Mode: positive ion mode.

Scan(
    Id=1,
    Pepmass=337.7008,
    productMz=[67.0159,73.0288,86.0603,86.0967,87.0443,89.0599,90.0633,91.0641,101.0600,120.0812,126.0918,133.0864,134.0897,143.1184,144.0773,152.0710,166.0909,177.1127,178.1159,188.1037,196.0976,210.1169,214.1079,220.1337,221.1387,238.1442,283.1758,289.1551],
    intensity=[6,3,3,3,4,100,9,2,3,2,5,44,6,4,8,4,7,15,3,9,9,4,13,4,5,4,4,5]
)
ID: Low-mass fragments fit 133.0864 C6H13O3+, 89.0599 C4H9O2+.

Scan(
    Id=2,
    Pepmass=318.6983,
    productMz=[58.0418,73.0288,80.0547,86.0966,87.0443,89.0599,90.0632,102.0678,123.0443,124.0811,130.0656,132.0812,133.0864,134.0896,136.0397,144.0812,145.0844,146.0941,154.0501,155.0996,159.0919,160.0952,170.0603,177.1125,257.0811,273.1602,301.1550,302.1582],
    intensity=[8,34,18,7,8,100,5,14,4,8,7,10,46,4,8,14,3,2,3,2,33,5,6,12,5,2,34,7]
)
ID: Low-mass fragments fit 89.0599 C4H9O2+, 87.0443 C4H7O2+, 86.0966 C5H12N+, 73.0288 C3H5O2+.

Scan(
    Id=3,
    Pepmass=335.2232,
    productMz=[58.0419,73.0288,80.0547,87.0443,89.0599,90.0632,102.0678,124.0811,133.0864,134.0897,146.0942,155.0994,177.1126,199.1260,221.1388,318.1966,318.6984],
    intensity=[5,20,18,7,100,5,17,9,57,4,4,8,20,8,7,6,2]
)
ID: C20H31O4+; most likely C20H30O4 as [M+H]+. No structure assigned.
Possible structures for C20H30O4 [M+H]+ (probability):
- Prostaglandin J2, CCCCCC(O)C=CC1C(=O)C=CC1CC=CCCCC(=O)O (28%)
- something else (72%)
Peak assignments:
- 73.0288 = C3H5O2+
- 87.0443 = C4H7O2+

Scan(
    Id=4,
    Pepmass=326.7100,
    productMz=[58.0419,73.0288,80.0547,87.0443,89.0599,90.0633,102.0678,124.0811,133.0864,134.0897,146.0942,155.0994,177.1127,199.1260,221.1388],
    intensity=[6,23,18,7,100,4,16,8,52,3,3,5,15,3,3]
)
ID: Low-mass fragments fit 89.0599 C4H9O2+, 87.0443 C4H7O2+, 73.0288 C3H5O2+.

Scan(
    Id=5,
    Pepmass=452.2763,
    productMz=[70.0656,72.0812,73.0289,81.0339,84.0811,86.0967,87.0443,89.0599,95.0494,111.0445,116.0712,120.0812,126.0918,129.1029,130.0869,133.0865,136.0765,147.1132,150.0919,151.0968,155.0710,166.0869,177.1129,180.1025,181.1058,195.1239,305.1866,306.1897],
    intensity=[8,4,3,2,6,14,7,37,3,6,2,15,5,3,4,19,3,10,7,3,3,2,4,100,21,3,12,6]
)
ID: Candidate ion formulas, none certain: C23H38N3O6+ 0.69. The first would be C23H37N3O6 as [M+H]+. Assuming C23H38N3O6+: fragment formulas: 305.1866 C17H25N2O3+, 180.1025 C10H14NO2+, 150.0919 C9H12NO+, 147.1132 C6H15N2O2+, 130.0869 C6H12NO2+, 126.0918 C7H12NO+, 120.0812 C8H10N+, 111.0445 C6H7O2+, 87.0443 C4H7O2+, 86.0967 C5H12N+, 84.0811 C5H10N+, 72.0812 C4H10N+, 70.0656 C4H8N+.

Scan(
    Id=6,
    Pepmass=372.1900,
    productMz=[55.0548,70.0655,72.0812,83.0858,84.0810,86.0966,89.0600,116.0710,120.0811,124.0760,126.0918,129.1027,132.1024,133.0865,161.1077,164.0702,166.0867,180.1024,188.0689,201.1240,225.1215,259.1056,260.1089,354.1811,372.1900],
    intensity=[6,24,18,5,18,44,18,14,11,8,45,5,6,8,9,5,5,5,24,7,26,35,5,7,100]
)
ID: Tentatively Ala-Phe-Ile, CCC(C)C(NC(=O)C(Cc1ccccc1)NC(=O)C(C)N)C(=O)O or a related isomer (C18H27N3O4, [M+Na]+). Another ion of the same compound would help confirm this.
Peak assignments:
- 55.0548 = C4H7+
- 70.0655 = C4H8N+
- 72.0812 = C4H10N+
- 83.0858 = C6H11+
- 84.0810 = C5H10N+
- 86.0966 = C5H12N+
- 116.0710 = C5H10NO2+
- 120.0811 = C8H10N+
- 124.0760 = C7H10NO+
- 126.0918 = C7H12NO+
- 129.1027 = C6H13N2O+
- 132.1024 = C6H14NO2+
- 161.1077 = C10H13N2+
- 164.0702 = C9H10NO2+
- 166.0867 = C9H12NO2+
- 180.1024 = C10H14NO2+
- 188.0689 = C9H11NNaO2+
- 201.1240 = C9H17N2O3+
- 225.1215 = C9H18N2NaO3+
- 259.1056 = C12H16N2NaO3+
- 372.1900 = C18H27N3NaO4+ (precursor)

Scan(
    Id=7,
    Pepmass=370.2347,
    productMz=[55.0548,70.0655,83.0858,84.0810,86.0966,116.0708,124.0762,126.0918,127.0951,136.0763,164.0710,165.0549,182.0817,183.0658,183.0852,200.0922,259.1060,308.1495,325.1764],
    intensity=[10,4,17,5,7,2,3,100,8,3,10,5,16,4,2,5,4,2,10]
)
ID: Low-mass fragments fit 126.0918 C7H12NO+, 86.0966 C5H12N+, 83.0858 C6H11+, 55.0548 C4H7+. Candidate ion formulas, none certain: C18H32N3O5+ 0.29.

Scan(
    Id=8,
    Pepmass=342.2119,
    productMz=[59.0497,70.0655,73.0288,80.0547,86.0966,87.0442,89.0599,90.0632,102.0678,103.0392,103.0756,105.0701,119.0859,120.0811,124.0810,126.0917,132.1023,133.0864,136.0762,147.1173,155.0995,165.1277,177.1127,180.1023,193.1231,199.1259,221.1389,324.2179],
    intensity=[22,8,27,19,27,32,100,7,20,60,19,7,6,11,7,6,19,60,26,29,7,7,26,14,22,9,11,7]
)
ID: Low-mass fragments fit 165.1277 C11H17O+, 147.1173 C11H15+, 136.0762 C8H10NO+, 133.0864 C6H13O3+, 132.1023 C6H14NO2+, 126.0917 C7H12NO+, 120.0811 C8H10N+, 119.0859 C9H11+, 105.0701 C8H9+, 103.0756 C5H11O2+, 103.0392 C4H7O3+, 89.0599 C4H9O2+, 87.0442 C4H7O2+, 86.0966 C5H12N+, 73.0288 C3H5O2+, 70.0655 C4H8N+, 59.0497 C3H7O+. Candidate ion formulas, none certain: C14H32NO8+ 0.33.

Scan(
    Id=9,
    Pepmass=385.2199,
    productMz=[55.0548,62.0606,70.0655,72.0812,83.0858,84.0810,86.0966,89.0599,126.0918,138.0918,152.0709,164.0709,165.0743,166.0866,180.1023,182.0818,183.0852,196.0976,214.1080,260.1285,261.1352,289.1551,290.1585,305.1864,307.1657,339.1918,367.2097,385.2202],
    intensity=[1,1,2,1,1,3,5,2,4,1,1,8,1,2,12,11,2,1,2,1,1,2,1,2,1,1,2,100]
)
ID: Mass differences fit H2O to 367.2097. Low-mass fragments fit 152.0709 C8H10NO2+, 138.0918 C8H12NO+, 126.0918 C7H12NO+, 89.0599 C4H9O2+, 86.0966 C5H12N+, 84.0810 C5H10N+, 83.0858 C6H11+, 72.0812 C4H10N+, 70.0655 C4H8N+, 62.0606 C2H8NO+, 55.0548 C4H7+.

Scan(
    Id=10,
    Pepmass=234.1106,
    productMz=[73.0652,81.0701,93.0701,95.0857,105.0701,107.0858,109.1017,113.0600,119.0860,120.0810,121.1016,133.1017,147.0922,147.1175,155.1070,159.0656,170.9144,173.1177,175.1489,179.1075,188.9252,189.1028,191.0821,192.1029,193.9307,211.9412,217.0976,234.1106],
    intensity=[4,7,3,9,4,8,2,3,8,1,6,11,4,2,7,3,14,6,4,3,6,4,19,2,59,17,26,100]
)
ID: Composition C11H17NNaO3+; not identified further. Another ion of the same compound would help confirm this. Much of the strong signal is not assigned to this ion.

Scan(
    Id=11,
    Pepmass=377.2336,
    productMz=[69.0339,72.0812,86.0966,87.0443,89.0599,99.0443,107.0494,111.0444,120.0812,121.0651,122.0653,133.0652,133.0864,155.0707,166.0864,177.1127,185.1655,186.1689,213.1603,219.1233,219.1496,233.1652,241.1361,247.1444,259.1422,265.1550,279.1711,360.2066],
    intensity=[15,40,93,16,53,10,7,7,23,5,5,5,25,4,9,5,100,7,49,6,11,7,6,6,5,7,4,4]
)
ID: Low-mass fragments fit 133.0864 C6H13O3+, 120.0812 C8H10N+, 111.0444 C6H7O2+, 107.0494 C7H7O+, 99.0443 C5H7O2+, 89.0599 C4H9O2+, 87.0443 C4H7O2+, 86.0966 C5H12N+, 72.0812 C4H10N+, 69.0339 C4H5O+.

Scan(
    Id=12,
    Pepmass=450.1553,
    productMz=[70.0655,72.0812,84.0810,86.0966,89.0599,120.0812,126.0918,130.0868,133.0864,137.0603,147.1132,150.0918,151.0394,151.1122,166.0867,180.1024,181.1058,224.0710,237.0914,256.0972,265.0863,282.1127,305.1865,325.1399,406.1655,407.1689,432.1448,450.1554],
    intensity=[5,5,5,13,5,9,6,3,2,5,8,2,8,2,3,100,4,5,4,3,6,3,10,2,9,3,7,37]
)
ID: C25H24NO7+; most likely C25H23NO7 as [M+H]+. No structure assigned.
Peak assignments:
- 70.0655 = C4H8N+
- 72.0812 = C4H10N+
- 84.0810 = C5H10N+
- 86.0966 = C5H12N+
- 120.0812 = C8H10N+
- 126.0918 = C7H12NO+
- 137.0603 = C8H9O2+
- 151.0394 = C8H7O3+
- 180.1024 = C10H14NO2+
- 224.0710 = C14H10NO2+
- 265.0863 = C17H13O3+
- 406.1655 = C24H24NO5+
- 432.1448 = C25H22NO6+
- 450.1554 = C25H24NO7+ (precursor)

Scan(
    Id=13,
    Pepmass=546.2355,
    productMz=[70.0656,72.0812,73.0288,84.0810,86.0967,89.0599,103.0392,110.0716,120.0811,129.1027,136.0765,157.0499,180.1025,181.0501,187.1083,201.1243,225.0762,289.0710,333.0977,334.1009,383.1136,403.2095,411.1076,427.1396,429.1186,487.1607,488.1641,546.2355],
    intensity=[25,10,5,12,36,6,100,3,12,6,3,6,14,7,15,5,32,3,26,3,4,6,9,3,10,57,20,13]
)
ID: Low-mass fragments fit 157.0499 C7H9O4+, 129.1027 C6H13N2O+, 120.0811 C8H10N+, 103.0392 C4H7O3+, 89.0599 C4H9O2+, 86.0967 C5H12N+, 84.0810 C5H10N+, 73.0288 C3H5O2+, 72.0812 C4H10N+, 70.0656 C4H8N+.

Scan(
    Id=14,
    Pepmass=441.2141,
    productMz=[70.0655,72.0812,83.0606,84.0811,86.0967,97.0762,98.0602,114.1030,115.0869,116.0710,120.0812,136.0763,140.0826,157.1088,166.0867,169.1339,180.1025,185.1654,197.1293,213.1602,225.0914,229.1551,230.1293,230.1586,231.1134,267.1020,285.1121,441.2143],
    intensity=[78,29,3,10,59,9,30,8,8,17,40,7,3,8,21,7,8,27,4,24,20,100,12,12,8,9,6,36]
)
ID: Candidate ion formulas, none certain: C23H29N4O5+ 0.66. The first would be C23H28N4O5 as [M+H]+. Assuming C23H29N4O5+: main product ions: 285.1121 C17H17O4+, 267.1020 C17H15O3+, 231.1134 C13H15N2O2+, 230.1293 C13H16N3O+, 229.1551 C11H21N2O3+, 225.0914 C15H13O2+, 213.1602 C11H21N2O2+, 185.1654 C10H21N2O+, 180.1025 C10H14NO2+, 169.1339 C9H17N2O+, 166.0867 C9H12NO2+, 157.1088 C6H13N4O+, 136.0763 C8H10NO+, 120.0812 C8H10N+, 116.0710 C5H10NO2+, 115.0869 C5H11N2O+, 114.1030 C5H12N3+, 98.0602 C5H8NO+, 97.0762 C5H9N2+, 86.0967 C5H12N+, 84.0811 C5H10N+, 72.0812 C4H10N+, 70.0655 C4H8N+.

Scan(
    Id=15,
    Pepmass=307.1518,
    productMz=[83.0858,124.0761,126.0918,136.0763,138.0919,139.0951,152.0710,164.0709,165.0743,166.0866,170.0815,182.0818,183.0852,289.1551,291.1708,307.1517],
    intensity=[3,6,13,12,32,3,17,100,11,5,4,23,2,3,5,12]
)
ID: Composition C15H24NaO5+; not identified further. Another ion of the same compound would help confirm this. Much of the strong signal is not assigned to this ion.

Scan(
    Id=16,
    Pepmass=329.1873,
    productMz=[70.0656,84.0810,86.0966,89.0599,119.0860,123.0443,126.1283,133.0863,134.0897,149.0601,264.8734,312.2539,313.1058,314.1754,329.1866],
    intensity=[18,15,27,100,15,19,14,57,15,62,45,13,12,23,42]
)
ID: Low-mass fragments fit 133.0863 C6H13O3+, 126.1283 C8H16N+, 123.0443 C7H7O2+, 119.0860 C9H11+, 89.0599 C4H9O2+, 86.0966 C5H12N+, 84.0810 C5H10N+, 70.0656 C4H8N+.

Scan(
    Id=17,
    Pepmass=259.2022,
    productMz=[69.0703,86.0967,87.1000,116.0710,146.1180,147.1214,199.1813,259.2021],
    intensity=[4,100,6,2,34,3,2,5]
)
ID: Tentatively Leu-leu-ome, COC(=O)C(CC(C)C)NC(=O)C(N)CC(C)C or a related isomer (C13H26N2O3, [M+H]+). Class: Carboxylic acids and derivatives.
Possible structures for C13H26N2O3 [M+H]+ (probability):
- Leu-leu-ome, COC(=O)C(CC(C)C)NC(=O)C(N)CC(C)C (52%)
- something else (48%)
Peak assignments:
- 69.0703 = C5H9+
- 86.0967 = C5H12N+
- 146.1180 = C7H16NO2+
- 259.2021 = C13H27N2O3+ (precursor)

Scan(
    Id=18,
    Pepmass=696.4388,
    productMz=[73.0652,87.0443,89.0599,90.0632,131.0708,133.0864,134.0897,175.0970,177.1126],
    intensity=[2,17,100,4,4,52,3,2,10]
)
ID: [M+NH4]+ of C30H62O16, probably HO-PEG15-OH, OCCOCCOCCOCCOCCOCCOCCOCCOCCOCCOCCOCCOCCOCCOCCO. Class: Organooxygen compounds.
Possible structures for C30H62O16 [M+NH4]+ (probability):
- HO-PEG15-OH, OCCOCCOCCOCCOCCOCCOCCOCCOCCOCCOCCOCCOCCOCCOCCO (89%)
- something else (11%)
Peak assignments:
- 87.0443 = C4H7O2+
- 89.0599 = C4H9O2+ (*CCOCCO)
- 131.0708 = C6H11O3+
- 133.0864 = C6H13O3+ (*CCOCCOCCO)
- 177.1126 = C8H17O4+ (*CCOCCOCCOCCO)

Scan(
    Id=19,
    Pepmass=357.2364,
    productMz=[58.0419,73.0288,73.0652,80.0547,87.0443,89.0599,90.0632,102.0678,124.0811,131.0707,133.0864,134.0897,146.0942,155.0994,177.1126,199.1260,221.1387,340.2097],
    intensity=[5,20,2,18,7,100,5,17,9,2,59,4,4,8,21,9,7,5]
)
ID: Low-mass fragments fit 133.0864 C6H13O3+, 89.0599 C4H9O2+, 87.0443 C4H7O2+, 73.0288 C3H5O2+.
